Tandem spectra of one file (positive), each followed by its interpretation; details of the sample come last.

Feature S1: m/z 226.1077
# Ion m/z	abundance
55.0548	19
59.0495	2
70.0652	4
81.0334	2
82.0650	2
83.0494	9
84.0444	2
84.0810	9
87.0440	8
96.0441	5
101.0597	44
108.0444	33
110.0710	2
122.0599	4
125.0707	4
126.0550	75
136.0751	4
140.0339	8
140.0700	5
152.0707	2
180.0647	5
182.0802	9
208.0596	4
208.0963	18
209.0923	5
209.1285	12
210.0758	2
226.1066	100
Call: C11H16NO4+; most likely C11H15NO4 as [M+H]+. No structure assigned. (p = 0.84). Retention 22 s.
Peak formulas, by exact mass: 55.0548 C4H7+ | 70.0652 C4H8N+ | 83.0494 C5H7O+ | 84.0810 C5H10N+ | 87.0440 C4H7O2+ | 96.0441 C5H6NO+ | 101.0597 C5H9O2+ | 108.0444 C6H6NO+ | 122.0599 C7H8NO+ | 126.0550 C6H8NO2+ | 136.0751 C8H10NO+ (loss of C3H6O3) | 140.0339 C6H6NO3+ (loss of C5H10O) | 140.0700 C7H10NO2+ (loss of C4H6O2) | 180.0647 C9H10NO3+ (loss of C2H6O) | 208.0963 C11H14NO3+ (loss of H2O) | 226.1066 precursor

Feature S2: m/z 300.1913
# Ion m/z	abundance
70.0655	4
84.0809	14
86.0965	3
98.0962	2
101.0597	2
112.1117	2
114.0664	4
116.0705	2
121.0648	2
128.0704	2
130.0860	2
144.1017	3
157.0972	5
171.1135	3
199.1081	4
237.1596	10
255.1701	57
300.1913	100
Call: Best ion formula, uncertain: C14H26N3O4+. A better scan would help confirm this. (p = 0.70). Retention 23 s.
Peak formulas, by exact mass: 70.0655 C4H8N+ | 84.0809 C5H10N+ | 86.0965 C5H12N+ | 114.0664 C4H8N3O+ | 130.0860 C6H12NO2+ | 144.1017 C7H14NO2+ | 157.0972 C7H13N2O2+ | 171.1135 C8H15N2O2+ | 199.1081 C9H15N2O3+ | 237.1596 C13H21N2O2+ (loss of CH5NO2) | 255.1701 C13H23N2O3+ (loss of CH3NO) | 300.1913 precursor

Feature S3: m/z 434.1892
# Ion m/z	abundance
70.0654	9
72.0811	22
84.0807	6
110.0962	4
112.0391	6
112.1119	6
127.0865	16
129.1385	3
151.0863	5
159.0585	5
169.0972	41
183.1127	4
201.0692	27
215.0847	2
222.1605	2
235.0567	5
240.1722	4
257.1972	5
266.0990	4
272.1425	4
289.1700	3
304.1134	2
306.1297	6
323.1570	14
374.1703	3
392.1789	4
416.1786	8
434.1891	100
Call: C17H32N5O4S2+; most likely C17H31N5O4S2 as [M+H]+. No structure assigned. Likely class: Carboxylic acids and derivatives. (p = 0.87). Retention 23 s.
Peak formulas, by exact mass: 70.0654 C4H8N+ | 72.0811 C4H10N+ | 84.0807 C5H10N+ | 110.0962 C7H12N+ | 112.0391 C5H6NO2+ | 112.1119 C7H14N+ | 127.0865 C6H11N2O+ | 129.1385 C7H17N2+ | 151.0863 C8H11N2O+ | 159.0585 C6H11N2OS+ | 169.0972 C8H13N2O2+ | 183.1127 C9H15N2O2+ | 222.1605 C12H20N3O+ | 257.1972 C12H25N4O2+ | 266.0990 C9H20N3O2S2+ | 272.1425 C12H22N3O2S+ | 289.1700 C12H25N4O2S+ | 306.1297 C12H24N3O2S2+ | 323.1570 C12H27N4O2S2+ | 392.1789 C15H30N5O3S2+ (loss of C2H2O) | 416.1786 C17H30N5O3S2+ (loss of H2O) | 434.1891 precursor

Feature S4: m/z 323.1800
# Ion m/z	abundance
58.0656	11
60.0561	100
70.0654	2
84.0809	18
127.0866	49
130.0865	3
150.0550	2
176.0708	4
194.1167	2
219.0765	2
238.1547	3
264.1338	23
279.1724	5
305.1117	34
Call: By mass alone: 127.0866 C6H11N2O+, 84.0809 C5H10N+, 58.0656 C3H8N+. Retention 24 s.

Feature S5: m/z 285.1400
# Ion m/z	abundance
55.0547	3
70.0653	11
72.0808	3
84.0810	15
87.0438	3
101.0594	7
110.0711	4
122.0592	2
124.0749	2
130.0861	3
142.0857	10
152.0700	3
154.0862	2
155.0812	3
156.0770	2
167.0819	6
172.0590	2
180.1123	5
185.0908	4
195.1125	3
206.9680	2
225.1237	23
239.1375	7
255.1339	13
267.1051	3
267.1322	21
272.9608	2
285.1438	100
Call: By mass alone: 167.0819 C8H11N2O2+, 156.0770 C6H10N3O2+, 130.0861 C6H12NO2+, 87.0438 C4H7O2+, 84.0810 C5H10N+, 72.0808 C4H10N+, 70.0653 C4H8N+, 55.0547 C4H7+. Retention 24 s.

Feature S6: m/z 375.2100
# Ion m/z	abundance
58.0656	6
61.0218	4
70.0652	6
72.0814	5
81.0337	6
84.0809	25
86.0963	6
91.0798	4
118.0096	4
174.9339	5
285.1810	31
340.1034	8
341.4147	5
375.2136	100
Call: By mass alone: 86.0963 C5H12N+, 84.0809 C5H10N+, 81.0337 C5H5O+, 72.0814 C4H10N+, 70.0652 C4H8N+, 58.0656 C3H8N+. Retention 24 s.

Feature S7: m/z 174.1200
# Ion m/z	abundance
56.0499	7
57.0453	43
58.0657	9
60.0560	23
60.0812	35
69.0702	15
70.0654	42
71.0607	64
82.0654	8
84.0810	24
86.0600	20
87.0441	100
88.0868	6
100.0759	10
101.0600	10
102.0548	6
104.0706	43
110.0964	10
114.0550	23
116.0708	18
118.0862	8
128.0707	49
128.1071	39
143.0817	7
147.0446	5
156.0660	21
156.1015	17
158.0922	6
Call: By mass alone: 60.0812 C3H10N+. Retention 24 s.

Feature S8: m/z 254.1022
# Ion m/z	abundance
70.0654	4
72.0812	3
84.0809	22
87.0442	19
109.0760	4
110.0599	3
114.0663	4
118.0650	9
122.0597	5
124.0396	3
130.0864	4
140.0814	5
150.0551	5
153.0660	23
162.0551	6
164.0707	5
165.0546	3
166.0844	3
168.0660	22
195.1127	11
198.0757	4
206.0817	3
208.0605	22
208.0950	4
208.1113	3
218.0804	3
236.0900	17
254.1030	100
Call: The ion is C12H16NO5+. (p = 0.99). Retention 25 s.
Peak formulas, by exact mass: 70.0654 C4H8N+ | 72.0812 C4H10N+ | 84.0809 C5H10N+ | 87.0442 C4H7O2+ | 110.0599 C6H8NO+ | 118.0650 C8H8N+ | 122.0597 C7H8NO+ | 124.0396 C6H6NO2+ | 130.0864 C6H12NO2+ | 150.0551 C8H8NO2+ | 162.0551 C9H8NO2+ (loss of C3H8O3) | 164.0707 C9H10NO2+ (loss of C3H6O3) | 165.0546 C9H9O3+ (loss of C3H7NO2) | 168.0660 C8H10NO3+ (loss of C4H6O2) | 198.0757 C9H12NO4+ (loss of C3H4O) | 206.0817 C11H12NO3+ (loss of CH4O2) | 208.0605 C10H10NO4+ (loss of C2H6O) | 218.0804 C12H12NO3+ (loss of 2 H2O) | 254.1030 precursor

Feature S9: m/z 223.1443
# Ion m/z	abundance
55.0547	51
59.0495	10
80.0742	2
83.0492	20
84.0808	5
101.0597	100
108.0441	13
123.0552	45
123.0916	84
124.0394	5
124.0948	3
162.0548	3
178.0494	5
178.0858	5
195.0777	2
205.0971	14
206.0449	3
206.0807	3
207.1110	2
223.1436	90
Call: Best ion formula, uncertain: C12H19N2O2+. (p = 0.64). Retention 25 s.
Peak formulas, by exact mass: 55.0547 C4H7+ | 59.0495 C3H7O+ | 83.0492 C5H7O+ | 84.0808 C5H10N+ | 101.0597 C5H9O2+ | 108.0441 C6H6NO+ | 123.0552 C6H7N2O+ | 123.0916 C7H11N2+ | 124.0394 C6H6NO2+ (loss of C6H13N) | 178.0858 C10H12NO2+ (loss of C2H7N) | 223.1436 precursor

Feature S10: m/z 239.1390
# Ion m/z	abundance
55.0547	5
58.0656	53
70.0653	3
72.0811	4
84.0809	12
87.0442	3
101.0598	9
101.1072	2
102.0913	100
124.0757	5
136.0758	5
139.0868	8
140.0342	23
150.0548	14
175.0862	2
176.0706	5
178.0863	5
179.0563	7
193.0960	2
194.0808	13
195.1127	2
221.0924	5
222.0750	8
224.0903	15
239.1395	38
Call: C12H19N2O3+; most likely C12H18N2O3 as [M+H]+. No structure assigned. A better scan would help confirm this. (p = 0.84). Retention 26 s.
Peak formulas, by exact mass: 55.0547 C4H7+ | 58.0656 C3H8N+ | 72.0811 C4H10N+ | 84.0809 C5H10N+ | 101.0598 C5H9O2+ | 102.0913 C5H12NO+ | 124.0757 C7H10NO+ | 136.0758 C8H10NO+ | 139.0868 C7H11N2O+ | 140.0342 C6H6NO3+ (loss of C6H13N) | 150.0548 C8H8NO2+ (loss of C4H11NO) | 176.0706 C10H10NO2+ (loss of C2H9NO) | 178.0863 C10H12NO2+ (loss of C2H7NO) | 194.0808 C10H12NO3+ (loss of C2H7N) | 239.1395 precursor

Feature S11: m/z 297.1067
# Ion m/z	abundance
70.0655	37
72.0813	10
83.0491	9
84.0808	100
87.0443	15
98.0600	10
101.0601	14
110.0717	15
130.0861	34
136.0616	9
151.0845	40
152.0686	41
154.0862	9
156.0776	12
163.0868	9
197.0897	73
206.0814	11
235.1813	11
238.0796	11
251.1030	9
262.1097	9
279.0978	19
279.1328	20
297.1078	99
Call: Tentative formulas, best first: C13H17N2O6+, score 0.77. Top candidate: [M+H]+ of C13H16N2O6. If C13H17N2O6+: fragments: 279.0978 C13H15N2O5+, 251.1030 C12H15N2O4+, 206.0814 C11H12NO3+, 163.0868 C9H11N2O+, 154.0862 C8H12NO2+, 130.0861 C6H12NO2+, 101.0601 C5H9O2+, 98.0600 C5H8NO+, 87.0443 C4H7O2+, 84.0808 C5H10N+, 83.0491 C5H7O+, 72.0813 C4H10N+, 70.0655 C4H8N+. Retention 26 s.

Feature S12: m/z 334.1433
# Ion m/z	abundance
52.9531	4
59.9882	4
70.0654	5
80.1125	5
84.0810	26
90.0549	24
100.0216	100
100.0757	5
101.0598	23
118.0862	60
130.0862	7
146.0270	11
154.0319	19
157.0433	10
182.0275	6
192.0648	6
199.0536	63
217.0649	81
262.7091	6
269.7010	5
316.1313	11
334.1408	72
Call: By mass alone: 130.0862 C6H12NO2+, 118.0862 C5H12NO2+, 101.0598 C5H9O2+, 90.0549 C3H8NO2+, 84.0810 C5H10N+, 70.0654 C4H8N+. Tentative formulas, best first: C13H24N3O5S+, score 0.11. Retention 27 s.

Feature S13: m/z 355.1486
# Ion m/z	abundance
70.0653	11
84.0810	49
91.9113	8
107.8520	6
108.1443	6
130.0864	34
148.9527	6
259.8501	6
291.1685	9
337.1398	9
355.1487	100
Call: Best ion formula, uncertain: C14H24N2NaO7+. This ion alone may not settle the call. (p = 0.72). Retention 27 s.
Peak formulas, by exact mass: 70.0653 C4H8N+ | 84.0810 C5H10N+ | 130.0864 C6H12NO2+ | 355.1487 precursor

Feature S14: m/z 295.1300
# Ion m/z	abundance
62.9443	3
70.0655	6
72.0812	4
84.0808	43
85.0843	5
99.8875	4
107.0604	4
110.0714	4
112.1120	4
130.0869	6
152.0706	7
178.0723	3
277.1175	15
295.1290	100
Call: Best ion formula, uncertain: C14H19N2O5+. This ion alone may not settle the call. (p = 0.54). Retention 28 s.
Peak formulas, by exact mass: 70.0655 C4H8N+ | 72.0812 C4H10N+ | 84.0808 C5H10N+ | 107.0604 C6H7N2+ | 112.1120 C7H14N+ | 130.0869 C6H12NO2+ | 152.0706 C8H10NO2+ | 277.1175 C14H17N2O4+ (loss of H2O) | 295.1290 precursor

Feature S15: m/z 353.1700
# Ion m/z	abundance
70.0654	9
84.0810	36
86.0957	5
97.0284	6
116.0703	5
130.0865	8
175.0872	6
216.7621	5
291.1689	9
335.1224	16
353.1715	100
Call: By mass alone: 130.0865 C6H12NO2+, 116.0703 C5H10NO2+, 97.0284 C5H5O2+, 86.0957 C5H12N+, 84.0810 C5H10N+, 70.0654 C4H8N+. Retention 28 s.

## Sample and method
Organism: Mus musculus
Acquired on: Q Exactive
Run details: strain: C57BL/6N; method: C18 reverse phase, positive mode, Q Exactive; latitude and longitude as deposited: 40.10 N, 107.25 W; social defeat: SD; material: feces; time: day 62; setting: chronic disruption of rhythms; treatment: vehicle (borate-buffered saline)
Dataset: ONR Primary - Stool
